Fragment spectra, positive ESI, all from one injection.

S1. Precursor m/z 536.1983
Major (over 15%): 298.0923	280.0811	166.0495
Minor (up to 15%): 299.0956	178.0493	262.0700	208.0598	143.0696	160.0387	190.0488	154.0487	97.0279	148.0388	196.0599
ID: Tentative formulas, best first: C22H34NO14+, score 0.66. Under C22H34NO14+: main product ions: 298.0923 C13H16NO7+, 280.0811 C13H14NO6+, 262.0700 C13H12NO5+, 208.0598 C10H10NO4+, 196.0599 C9H10NO4+, 190.0488 C10H8NO3+, 178.0493 C9H8NO3+, 166.0495 C8H8NO3+, 160.0387 C9H6NO2+, 154.0487 C7H8NO3+, 148.0388 C8H6NO2+, 143.0696 C7H11O3+, 97.0279 C5H5O2+. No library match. Observed at 33 s.

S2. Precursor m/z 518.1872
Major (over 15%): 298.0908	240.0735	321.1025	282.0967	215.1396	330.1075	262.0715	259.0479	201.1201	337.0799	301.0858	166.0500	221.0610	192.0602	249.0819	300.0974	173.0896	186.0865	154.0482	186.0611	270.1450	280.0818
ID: Formula: undetermined. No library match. Observed at 37 s.

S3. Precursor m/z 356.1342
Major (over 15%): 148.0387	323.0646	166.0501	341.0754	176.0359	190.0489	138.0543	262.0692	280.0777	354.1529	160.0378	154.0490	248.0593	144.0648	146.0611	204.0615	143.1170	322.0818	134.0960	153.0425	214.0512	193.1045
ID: By mass alone: 134.0960 C9H12N+. Formula: undetermined. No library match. Observed at 37 s.

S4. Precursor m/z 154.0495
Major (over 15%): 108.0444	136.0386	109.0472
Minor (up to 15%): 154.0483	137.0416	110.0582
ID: Ion C7H8NO3+, likely [M+H]+ of C7H7NO3; structure open. A better scan would help confirm this. Observed at 37 s.
Fragment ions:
  154.0483 C7H8NO3+ (precursor)
  136.0386 C7H6NO2+
  110.0582 C6H8NO+
  108.0444 C6H6NO+

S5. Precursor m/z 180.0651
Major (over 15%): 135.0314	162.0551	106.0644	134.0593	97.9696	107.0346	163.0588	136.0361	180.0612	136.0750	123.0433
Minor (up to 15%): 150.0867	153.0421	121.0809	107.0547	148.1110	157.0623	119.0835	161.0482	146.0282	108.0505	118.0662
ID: Ion C9H10NO3+, likely [M+H]+ of C9H9NO3; structure open. Observed at 40 s.
Fragment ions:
  162.0551 C9H8NO2+
  136.0750 C8H10NO+
  134.0593 C8H8NO+
  123.0433 C7H7O2+
  118.0662 C8H8N+
  106.0644 C7H8N+
Structure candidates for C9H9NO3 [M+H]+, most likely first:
  O=C(O)CCC(=O)c1cccnc1: 0.18
  O=Cc1c(C(=O)O)cc2n1CCC2 (in silico): 0.05
  other: 0.77

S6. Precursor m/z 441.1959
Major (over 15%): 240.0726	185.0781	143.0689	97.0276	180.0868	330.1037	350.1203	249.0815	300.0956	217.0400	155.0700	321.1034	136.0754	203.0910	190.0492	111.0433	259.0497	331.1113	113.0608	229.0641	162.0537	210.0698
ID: By mass alone: 113.0608 C6H9O2+. Formula: undetermined. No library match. Observed at 41 s.

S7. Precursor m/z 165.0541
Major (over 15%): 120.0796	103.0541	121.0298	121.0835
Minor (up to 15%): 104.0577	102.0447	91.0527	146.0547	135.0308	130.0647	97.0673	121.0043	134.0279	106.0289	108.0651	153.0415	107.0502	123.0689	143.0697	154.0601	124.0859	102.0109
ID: By mass alone: 130.0647 C9H8N+, 103.0541 C8H7+. Formula: undetermined. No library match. Observed at 41 s.

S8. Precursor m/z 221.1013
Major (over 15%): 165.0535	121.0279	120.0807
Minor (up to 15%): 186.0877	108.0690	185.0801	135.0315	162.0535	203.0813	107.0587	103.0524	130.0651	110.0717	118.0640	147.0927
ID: By mass alone: 120.0807 C8H10N+. Often a marker: 120.0807 (phenylalanine immonium); isomers are possible. Tentative formulas, best first: C10H13N4O2+, score 0.14. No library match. Observed at 42 s.

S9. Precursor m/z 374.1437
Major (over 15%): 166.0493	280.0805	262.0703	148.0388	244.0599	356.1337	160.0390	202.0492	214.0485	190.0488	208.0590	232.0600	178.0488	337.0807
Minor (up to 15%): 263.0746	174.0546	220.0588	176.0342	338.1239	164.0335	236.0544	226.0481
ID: Reads as calcium adduct ion (CaC13H29NO7Na+). Observed at 43 s.

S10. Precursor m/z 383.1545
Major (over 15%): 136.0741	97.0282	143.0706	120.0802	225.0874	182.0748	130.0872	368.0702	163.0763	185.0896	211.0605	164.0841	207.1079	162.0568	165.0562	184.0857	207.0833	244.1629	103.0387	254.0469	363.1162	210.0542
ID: By mass alone: 130.0872 C6H12NO2+. Formula: undetermined. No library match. Observed at 44 s.

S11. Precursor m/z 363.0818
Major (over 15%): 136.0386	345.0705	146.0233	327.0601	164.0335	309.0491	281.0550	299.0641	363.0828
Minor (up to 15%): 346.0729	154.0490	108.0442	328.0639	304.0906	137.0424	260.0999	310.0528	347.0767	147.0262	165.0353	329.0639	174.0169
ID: Mass differences fit H2O to 345.0705, 2 H2O to 327.0601, 3 H2O to 309.0491, CH2O2 + H2O to 299.0641. Tentative formulas, best first: C14H16N2NaO8+, score 0.23. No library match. Observed at 45 s.

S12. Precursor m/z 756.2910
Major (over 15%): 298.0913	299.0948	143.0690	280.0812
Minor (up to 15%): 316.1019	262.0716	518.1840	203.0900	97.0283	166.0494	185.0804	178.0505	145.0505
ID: Best ion formula, uncertain: C31H50NO20+. Observed at 48 s.
Fragment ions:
  518.1840 C22H32NO13+
  316.1019 C13H18NO8+
  298.0913 C13H16NO7+
  280.0812 C13H14NO6+
  262.0716 C13H12NO5+
  203.0900 C9H15O5+
  185.0804 C9H13O4+
  178.0505 C9H8NO3+
  166.0494 C8H8NO3+
  145.0505 C6H9O4+
  143.0690 C7H11O3+
  97.0283 C5H5O2+

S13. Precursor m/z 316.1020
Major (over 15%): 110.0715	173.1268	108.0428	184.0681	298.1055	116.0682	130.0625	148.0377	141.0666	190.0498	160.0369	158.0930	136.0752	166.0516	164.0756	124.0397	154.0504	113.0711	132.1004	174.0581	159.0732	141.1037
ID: Mass differences fit C6H10O5 to 154.0504. By mass alone: 113.0711 C5H9N2O+. Formula: undetermined. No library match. Observed at 49 s.

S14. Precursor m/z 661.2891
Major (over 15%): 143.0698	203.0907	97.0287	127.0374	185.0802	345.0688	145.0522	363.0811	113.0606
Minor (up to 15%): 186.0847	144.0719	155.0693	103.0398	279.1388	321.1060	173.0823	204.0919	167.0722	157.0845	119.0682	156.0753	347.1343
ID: By mass alone: 119.0682 C5H11O3+, 113.0606 C6H9O2+. Formula: undetermined. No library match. Observed at 51 s.

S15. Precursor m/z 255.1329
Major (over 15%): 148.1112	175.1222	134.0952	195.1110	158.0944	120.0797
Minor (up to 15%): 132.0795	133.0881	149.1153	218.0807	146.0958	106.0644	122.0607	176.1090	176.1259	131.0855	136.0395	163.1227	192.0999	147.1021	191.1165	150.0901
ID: Ion C12H19N2O4+, likely [M+H]+ of C12H18N2O4; structure open. Observed at 52 s.
Fragment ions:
  195.1110 C10H15N2O2+
  192.0999 C11H14NO2+
  191.1165 C11H15N2O+
  175.1222 C11H15N2+
  163.1227 C10H15N2+
  158.0944 C11H12N+
  150.0901 C9H12NO+
  148.1112 C10H14N+
  147.1021 C7H15O3+
  146.0958 C10H12N+
  136.0395 C7H6NO2+
  134.0952 C9H12N+
  132.0795 C9H10N+
  131.0855 C10H11+
  122.0607 C7H8NO+
  120.0797 C8H10N+
  106.0644 C7H8N+
Structure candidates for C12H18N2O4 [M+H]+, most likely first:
  pyrraline, NC(CCCCn1c(C=O)ccc1CO)C(=O)O: 0.30
  other: 0.70

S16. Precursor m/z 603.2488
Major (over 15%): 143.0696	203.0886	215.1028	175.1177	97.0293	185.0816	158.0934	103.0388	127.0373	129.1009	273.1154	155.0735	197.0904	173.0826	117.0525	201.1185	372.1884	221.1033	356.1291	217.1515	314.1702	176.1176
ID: By mass alone: 117.0525 C5H9O3+, 97.0293 C5H5O2+. Formula: undetermined. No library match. Observed at 52 s.

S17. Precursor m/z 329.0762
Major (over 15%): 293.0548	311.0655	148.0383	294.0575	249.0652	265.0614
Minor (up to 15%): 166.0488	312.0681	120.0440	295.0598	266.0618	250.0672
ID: Ion C16H13N2O6+, likely [M+H]+ of C16H12N2O6; structure open. Observed at 53 s.
Fragment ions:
  311.0655 C16H11N2O5+
  293.0548 C16H9N2O4+
  265.0614 C15H9N2O3+
  249.0652 C15H9N2O2+
  166.0488 C8H8NO3+
  148.0383 C8H6NO2+
  120.0440 C7H6NO+
Structure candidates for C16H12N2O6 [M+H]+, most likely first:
  O=C(O)c1cccc(N=CC=Nc2cccc(C(=O)O)c2O)c1O: 0.23
  2-[[2-(2-carboxyanilino)-2-oxoacetyl]amino]benzoic acid, O=C(Nc1ccccc1C(=O)O)C(=O)Nc1ccccc1C(=O)O: 0.04
  O=C(O)c1ccc(N=CC=Nc2ccc(C(=O)O)c(O)c2)cc1O: 0.04
  other: 0.69

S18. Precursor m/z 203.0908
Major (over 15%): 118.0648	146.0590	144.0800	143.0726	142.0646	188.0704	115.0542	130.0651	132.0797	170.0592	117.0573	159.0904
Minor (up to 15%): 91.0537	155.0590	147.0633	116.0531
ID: By mass alone: 130.0651 C9H8N+, 118.0648 C8H8N+, 115.0542 C9H7+. Often a marker: 130.0651 (indole methylene); isomers are possible. Tentative formulas, best first: C10H11N4O+, score 0.17. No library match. Observed at 55 s.

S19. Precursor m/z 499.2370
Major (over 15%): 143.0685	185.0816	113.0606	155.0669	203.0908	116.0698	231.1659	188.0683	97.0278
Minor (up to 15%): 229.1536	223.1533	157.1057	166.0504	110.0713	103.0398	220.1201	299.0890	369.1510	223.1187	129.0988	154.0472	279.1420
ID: By mass alone: 116.0698 C5H10NO2+, 113.0606 C6H9O2+. Formula: undetermined. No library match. Observed at 59 s.

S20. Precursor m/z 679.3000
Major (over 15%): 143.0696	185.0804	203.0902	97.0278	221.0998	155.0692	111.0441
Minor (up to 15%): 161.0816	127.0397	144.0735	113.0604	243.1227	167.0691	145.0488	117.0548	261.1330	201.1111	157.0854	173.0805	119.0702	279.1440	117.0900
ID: Best ion formula, uncertain: C27H51O19+. Observed at 60 s.
Fragment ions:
  279.1440 C12H23O7+
  261.1330 C12H21O6+
  243.1227 C12H19O5+
  221.0998 C9H17O6+
  203.0902 C9H15O5+
  201.1111 C10H17O4+
  185.0804 C9H13O4+
  173.0805 C8H13O4+
  167.0691 C9H11O3+
  161.0816 C7H13O4+
  157.0854 C8H13O3+
  155.0692 C8H11O3+
  145.0488 C6H9O4+
  143.0696 C7H11O3+
  127.0397 C6H7O3+
  119.0702 C5H11O3+
  117.0900 C6H13O2+
  117.0548 C5H9O3+
  113.0604 C6H9O2+
  111.0441 C6H7O2+
  97.0278 C5H5O2+

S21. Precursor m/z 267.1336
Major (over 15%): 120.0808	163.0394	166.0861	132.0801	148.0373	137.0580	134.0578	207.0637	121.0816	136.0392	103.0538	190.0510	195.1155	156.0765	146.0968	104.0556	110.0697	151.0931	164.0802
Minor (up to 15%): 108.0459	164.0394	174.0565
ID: Ion C13H19N2O4+, likely [M+H]+ of C13H18N2O4; structure open. Class: Carboxylic acids and derivatives. A better scan would help confirm this. Observed at 63 s.
Fragment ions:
  207.0637 C11H11O4+
  166.0861 C9H12NO2+
  163.0394 C9H7O3+
  148.0373 C8H6NO2+
  146.0968 C10H12N+
  137.0580 C8H9O2+
  136.0392 C7H6NO2+
  134.0578 C8H8NO+
  132.0801 C9H10N+
  120.0808 C8H10N+
  103.0538 C8H7+

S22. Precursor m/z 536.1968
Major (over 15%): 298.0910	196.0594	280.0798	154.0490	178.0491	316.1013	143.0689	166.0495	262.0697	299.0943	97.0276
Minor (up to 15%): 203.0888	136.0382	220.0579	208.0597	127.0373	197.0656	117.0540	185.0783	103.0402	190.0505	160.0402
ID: Ion C22H34NO14+, likely [M+H]+ of C22H33NO14; structure open. Observed at 66 s.
Fragment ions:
  316.1013 C13H18NO8+
  298.0910 C13H16NO7+
  280.0798 C13H14NO6+
  262.0697 C13H12NO5+
  220.0579 C11H10NO4+
  208.0597 C10H10NO4+
  203.0888 C9H15O5+
  196.0594 C9H10NO4+
  190.0505 C10H8NO3+
  185.0783 C9H13O4+
  178.0491 C9H8NO3+
  166.0495 C8H8NO3+
  160.0402 C9H6NO2+
  154.0490 C7H8NO3+
  143.0689 C7H11O3+
  136.0382 C7H6NO2+
  127.0373 C6H7O3+
  117.0540 C5H9O3+
  97.0276 C5H5O2+

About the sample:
Listed for the study as a whole: Homo sapiens, Rattus norvegicus
Mass spectrometer: maXis
Preparation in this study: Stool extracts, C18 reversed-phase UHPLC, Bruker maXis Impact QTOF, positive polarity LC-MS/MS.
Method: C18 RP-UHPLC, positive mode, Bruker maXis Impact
Material: stool
Dataset: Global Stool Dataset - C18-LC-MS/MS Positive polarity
